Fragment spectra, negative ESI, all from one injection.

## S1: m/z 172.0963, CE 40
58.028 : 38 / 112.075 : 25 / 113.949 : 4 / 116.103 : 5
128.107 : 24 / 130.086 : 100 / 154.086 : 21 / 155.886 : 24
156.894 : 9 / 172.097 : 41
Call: Composition C8H14NO3-; not identified further. Elutes at 470 s.

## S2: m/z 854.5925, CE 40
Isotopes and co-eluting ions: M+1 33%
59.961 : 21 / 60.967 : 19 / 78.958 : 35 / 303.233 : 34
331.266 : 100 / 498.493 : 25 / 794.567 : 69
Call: Best ion formula, uncertain: C47H85NO10P-. Elutes at 471 s.

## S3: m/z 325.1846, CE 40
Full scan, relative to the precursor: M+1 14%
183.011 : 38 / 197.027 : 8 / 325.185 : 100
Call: Best ion formula, uncertain: C18H29O3S-. The call may need more than this one scan. (p = 0.79). Elutes at 472 s.
Chance of each structure for C18H30O3S [M-H]-: 13% 4-dodecan-3-ylbenzenesulfonic acid, CCCCCCCCCC(CC)c1ccc(S(=O)(=O)O)cc1 | 6% 2-dodecylbenzenesulfonic acid, CCCCCCCCCCCCc1ccccc1S(=O)(=O)O | 6% 4-dodecan-6-ylbenzenesulfonic acid, CCCCCCC(CCCCC)c1ccc(S(=O)(=O)O)cc1 | 5% 4-dodecan-5-ylbenzenesulfonic acid, CCCCCCCC(CCCC)c1ccc(S(=O)(=O)O)cc1 | 5% Dodecylbenzenesulfonic acid, CCCCCCCCCCCCc1ccc(S(=O)(=O)O)cc1 | 65% not listed
Annotated peaks: m/z 183.011 C8H7O3S- (C10H22 lost) | m/z 197.027 C9H9O3S- (C9H20 lost) | m/z 325.185 precursor

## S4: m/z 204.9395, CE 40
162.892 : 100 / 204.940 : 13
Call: Likely inorganic or metal-containing ion. (p = 0.80). Elutes at 472 s.

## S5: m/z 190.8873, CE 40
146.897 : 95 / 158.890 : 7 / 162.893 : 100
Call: Likely inorganic or metal-containing ion. (p = 0.80). Elutes at 474 s.

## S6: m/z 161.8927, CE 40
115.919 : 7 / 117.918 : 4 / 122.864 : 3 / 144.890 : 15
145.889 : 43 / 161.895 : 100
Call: Likely inorganic or metal-containing ion. (p = 0.80) The spectrum may be mixed. Elutes at 475 s.

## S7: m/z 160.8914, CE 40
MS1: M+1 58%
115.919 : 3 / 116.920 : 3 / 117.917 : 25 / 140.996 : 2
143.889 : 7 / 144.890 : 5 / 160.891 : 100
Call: Likely inorganic or metal-containing ion. (p = 0.80). Elutes at 478 s.

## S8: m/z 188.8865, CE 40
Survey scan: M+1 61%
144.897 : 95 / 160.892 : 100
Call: Likely inorganic or metal-containing ion. (p = 0.80). Elutes at 479 s.

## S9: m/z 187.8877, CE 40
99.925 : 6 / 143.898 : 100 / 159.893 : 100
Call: Likely inorganic or metal-containing ion. (p = 0.80). Elutes at 479 s.

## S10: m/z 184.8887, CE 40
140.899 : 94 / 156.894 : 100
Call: Likely inorganic or metal-containing ion. (p = 0.80). Elutes at 480 s.

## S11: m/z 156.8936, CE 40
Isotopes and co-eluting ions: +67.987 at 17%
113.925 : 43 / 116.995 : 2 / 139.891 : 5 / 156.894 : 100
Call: Likely inorganic or metal-containing ion. (p = 0.80). Elutes at 481 s.

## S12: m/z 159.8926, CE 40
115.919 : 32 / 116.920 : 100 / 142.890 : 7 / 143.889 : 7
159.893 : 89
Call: Likely inorganic or metal-containing ion. (p = 0.80). Elutes at 482 s.

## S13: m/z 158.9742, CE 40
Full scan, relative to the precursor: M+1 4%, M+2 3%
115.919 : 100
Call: Likely inorganic or metal-containing ion. (p = 0.80). Elutes at 484 s.

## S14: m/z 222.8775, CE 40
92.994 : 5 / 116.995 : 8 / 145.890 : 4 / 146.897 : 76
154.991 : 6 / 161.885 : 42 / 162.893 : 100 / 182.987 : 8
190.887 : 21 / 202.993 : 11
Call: Likely inorganic or metal-containing ion. (p = 0.80). Elutes at 486 s.

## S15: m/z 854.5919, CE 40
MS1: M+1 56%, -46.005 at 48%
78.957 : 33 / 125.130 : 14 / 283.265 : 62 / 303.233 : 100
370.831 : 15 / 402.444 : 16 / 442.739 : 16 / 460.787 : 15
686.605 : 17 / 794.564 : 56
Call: Composition C47H85NO10P-; not identified further. Likely class: Glycerophospholipids. This scan alone may not settle the call. (p = 0.98). Elutes at 487 s.
Annotated peaks: m/z 283.265 C18H35O2- | m/z 303.233 C20H31O2-

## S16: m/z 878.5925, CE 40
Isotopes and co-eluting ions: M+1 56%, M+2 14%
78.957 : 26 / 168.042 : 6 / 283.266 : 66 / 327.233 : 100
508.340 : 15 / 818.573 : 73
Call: Tentatively the lipid PC 40:6 (C48H84NO8P, [M+HCOO]-). Elutes at 488 s.

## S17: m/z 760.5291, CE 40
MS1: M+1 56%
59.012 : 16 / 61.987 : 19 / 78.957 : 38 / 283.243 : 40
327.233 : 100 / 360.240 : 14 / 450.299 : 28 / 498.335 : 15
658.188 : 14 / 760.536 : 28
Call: Composition C44H75NO7P-; not identified further. Elutes at 488 s.

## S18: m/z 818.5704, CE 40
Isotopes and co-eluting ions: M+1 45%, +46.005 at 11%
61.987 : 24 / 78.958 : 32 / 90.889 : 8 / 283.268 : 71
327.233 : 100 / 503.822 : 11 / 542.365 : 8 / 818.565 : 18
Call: Composition C47H81NO8P-; not identified further. This scan alone may not settle the call. Elutes at 490 s.

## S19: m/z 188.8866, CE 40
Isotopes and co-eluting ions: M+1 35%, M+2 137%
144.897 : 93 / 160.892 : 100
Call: Likely inorganic or metal-containing ion. (p = 0.80). Elutes at 495 s.

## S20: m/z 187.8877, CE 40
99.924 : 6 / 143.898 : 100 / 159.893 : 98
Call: Likely inorganic or metal-containing ion. (p = 0.80). Elutes at 495 s.

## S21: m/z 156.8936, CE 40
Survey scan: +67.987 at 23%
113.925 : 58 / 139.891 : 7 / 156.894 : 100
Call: Likely inorganic or metal-containing ion. (p = 0.80). Elutes at 497 s.

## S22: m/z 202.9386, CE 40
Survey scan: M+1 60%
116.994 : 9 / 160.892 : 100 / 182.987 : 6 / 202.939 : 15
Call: Likely inorganic or metal-containing ion. (p = 0.80). Elutes at 498 s.

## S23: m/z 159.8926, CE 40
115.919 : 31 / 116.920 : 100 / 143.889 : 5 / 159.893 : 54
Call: Likely inorganic or metal-containing ion. (p = 0.80) The spectrum may be mixed. Elutes at 498 s.

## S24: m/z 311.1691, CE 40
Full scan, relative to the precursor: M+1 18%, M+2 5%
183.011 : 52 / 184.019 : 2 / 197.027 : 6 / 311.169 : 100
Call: Ion C17H27O3S-, likely [M-H]- of C17H28O3S; structure open. The call may need more than this one scan. (p = 0.70). Elutes at 500 s.
Chance of each structure for C17H28O3S [M-H]-: 9% 4-undecan-3-ylbenzenesulfonic acid, CCCCCCCCC(CC)c1ccc(S(=O)(=O)O)cc1 | 8% 4-undecan-6-ylbenzenesulfonic acid, CCCCCC(CCCCC)c1ccc(S(=O)(=O)O)cc1 | 5% C11-LAS, CCCCCCC(CCCC)c1ccc(S(=O)(=O)O)cc1 | 5% 4-undecan-2-ylbenzenesulfonic acid, CCCCCCCCCC(C)c1ccc(S(=O)(=O)O)cc1 | 73% not listed
Annotated peaks: m/z 183.011 C8H7O3S- (C9H20 lost) | m/z 197.027 C9H9O3S- (C8H18 lost) | m/z 311.169 precursor

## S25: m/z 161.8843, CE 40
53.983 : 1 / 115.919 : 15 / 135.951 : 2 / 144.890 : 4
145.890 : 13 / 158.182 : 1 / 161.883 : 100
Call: Likely inorganic or metal-containing ion. (p = 0.80) The spectrum may be mixed. Elutes at 500 s.

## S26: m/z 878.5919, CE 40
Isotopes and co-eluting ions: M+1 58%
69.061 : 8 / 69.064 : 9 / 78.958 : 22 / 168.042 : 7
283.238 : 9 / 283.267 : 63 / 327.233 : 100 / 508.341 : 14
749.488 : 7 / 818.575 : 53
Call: Composition C49H85NO10P-; not identified further. This scan alone may not settle the call. Elutes at 503 s.

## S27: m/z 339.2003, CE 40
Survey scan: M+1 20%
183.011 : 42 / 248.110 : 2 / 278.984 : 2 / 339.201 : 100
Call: Best ion formula, uncertain: C19H31O3S-. (p = 0.53). Elutes at 503 s.
Annotated peaks: m/z 183.011 C8H7O3S- (C11H24 lost) | m/z 339.201 precursor

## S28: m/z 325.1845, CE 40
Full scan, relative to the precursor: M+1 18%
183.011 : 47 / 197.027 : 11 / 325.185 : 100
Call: [M-H]- of C18H30O3S; a weak lead is 4-dodecan-6-ylbenzenesulfonic acid, CCCCCCC(CCCCC)c1ccc(S(=O)(=O)O)cc1 or something close to it. Likely class: Benzene and substituted derivatives. (p = 0.52). Elutes at 504 s.
Chance of each structure for C18H30O3S [M-H]-: 30% 4-dodecan-3-ylbenzenesulfonic acid, CCCCCCCCCC(CC)c1ccc(S(=O)(=O)O)cc1 | 9% 4-dodecan-2-ylbenzenesulfonic acid, CCCCCCCCCCC(C)c1ccc(S(=O)(=O)O)cc1 | 3% 4-dodecan-6-ylbenzenesulfonic acid, CCCCCCC(CCCCC)c1ccc(S(=O)(=O)O)cc1 | 3% 4-(4,6,8-trimethylnonan-3-yl)benzenesulfonic acid, CCC(c1ccc(S(=O)(=O)O)cc1)C(C)CC(C)CC(C)C | 55% not listed
Annotated peaks: m/z 183.011 C8H7O3S- (C10H22 lost) | m/z 197.027 C9H9O3S- (C9H20 lost) | m/z 325.185 precursor

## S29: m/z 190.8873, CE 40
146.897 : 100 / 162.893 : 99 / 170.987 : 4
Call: Likely inorganic or metal-containing ion. (p = 0.80). Elutes at 506 s.

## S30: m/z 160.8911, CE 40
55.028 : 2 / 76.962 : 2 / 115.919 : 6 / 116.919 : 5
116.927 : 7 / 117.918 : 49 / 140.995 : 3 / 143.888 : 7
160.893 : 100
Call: Likely inorganic or metal-containing ion. (p = 0.80). Elutes at 512 s.

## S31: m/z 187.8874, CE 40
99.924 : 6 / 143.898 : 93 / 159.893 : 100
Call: Likely inorganic or metal-containing ion. (p = 0.80). Elutes at 513 s.

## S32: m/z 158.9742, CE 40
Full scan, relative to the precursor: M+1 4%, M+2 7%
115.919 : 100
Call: Likely inorganic or metal-containing ion. (p = 0.80). Elutes at 514 s.

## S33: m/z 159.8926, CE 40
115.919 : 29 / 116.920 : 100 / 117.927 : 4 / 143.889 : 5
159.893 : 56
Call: Likely inorganic or metal-containing ion. (p = 0.80). Elutes at 516 s.

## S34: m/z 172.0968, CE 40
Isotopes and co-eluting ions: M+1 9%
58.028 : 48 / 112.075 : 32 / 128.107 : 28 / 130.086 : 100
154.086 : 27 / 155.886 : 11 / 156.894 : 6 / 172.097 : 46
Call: Composition C8H14NO3-; not identified further. Elutes at 517 s.

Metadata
Organism: Mus musculus
MS platform: Thermo Q Exactive Plus Orbitrap
Time: 8 weeks post-surgery
Genotype: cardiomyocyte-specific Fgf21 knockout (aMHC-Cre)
Treatment: transverse aortic constriction
Material: heart
Method: negative ion mode, reversed phase C18
This injection: sample source: Heart
Title: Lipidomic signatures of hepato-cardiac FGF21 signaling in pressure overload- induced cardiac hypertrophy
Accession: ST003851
